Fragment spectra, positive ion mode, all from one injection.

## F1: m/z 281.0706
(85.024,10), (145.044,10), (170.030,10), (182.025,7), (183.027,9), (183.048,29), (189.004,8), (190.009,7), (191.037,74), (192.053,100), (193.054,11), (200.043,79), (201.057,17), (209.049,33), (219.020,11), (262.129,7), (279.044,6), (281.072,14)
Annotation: Likely calcium adduct ion: CaC12H17O5+. Observed at 0.3 min.

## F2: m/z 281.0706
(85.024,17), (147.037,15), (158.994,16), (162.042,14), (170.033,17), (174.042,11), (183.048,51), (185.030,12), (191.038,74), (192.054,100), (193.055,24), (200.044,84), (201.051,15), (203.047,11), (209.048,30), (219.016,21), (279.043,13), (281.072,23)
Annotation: Likely calcium adduct ion: CaC12H17O5+. Observed at 0.2 min.

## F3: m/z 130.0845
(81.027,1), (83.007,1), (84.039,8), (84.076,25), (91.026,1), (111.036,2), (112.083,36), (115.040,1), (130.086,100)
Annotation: Best ion formula, uncertain: C6H12NO2+. Observed at 0.3 min.

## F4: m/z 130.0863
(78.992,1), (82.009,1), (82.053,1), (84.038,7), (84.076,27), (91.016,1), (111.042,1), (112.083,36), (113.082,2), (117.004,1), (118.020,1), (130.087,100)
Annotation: Best ion formula, uncertain: C6H12NO2+. This scan alone may not settle the call. Observed at 0.3 min.

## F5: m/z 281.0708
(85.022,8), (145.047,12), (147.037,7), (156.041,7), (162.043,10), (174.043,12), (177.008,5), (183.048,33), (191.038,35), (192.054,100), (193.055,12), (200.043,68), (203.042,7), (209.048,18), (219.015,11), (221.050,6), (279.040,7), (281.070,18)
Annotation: Likely calcium adduct ion: CaC12H17O5+. Observed at 0.3 min.

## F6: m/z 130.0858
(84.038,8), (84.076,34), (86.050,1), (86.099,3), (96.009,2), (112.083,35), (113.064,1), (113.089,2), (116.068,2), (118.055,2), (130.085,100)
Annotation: Best ion formula, uncertain: C6H12NO2+. Observed at 0.3 min.

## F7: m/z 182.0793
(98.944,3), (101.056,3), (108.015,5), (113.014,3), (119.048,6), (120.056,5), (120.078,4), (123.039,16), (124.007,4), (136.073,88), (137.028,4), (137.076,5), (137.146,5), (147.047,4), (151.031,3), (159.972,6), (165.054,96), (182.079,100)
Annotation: Ion formula C9H12NO3+; adduct and structure open. This scan alone may not settle the call. Observed at 0.3 min.

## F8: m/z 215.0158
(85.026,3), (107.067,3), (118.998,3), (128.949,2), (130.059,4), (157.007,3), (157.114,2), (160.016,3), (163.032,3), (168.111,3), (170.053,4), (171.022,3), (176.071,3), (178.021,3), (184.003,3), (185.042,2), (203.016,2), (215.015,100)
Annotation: Best ion formula, uncertain: C6H8NaO7+. Another ion of the same compound would help confirm this. Observed at 0.3 min.

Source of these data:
Sample origin: Homo sapiens
Mass spectrometer: maXis
Clinical group: healthy
Material: skin
Dataset: DrugMetabolism
Accession: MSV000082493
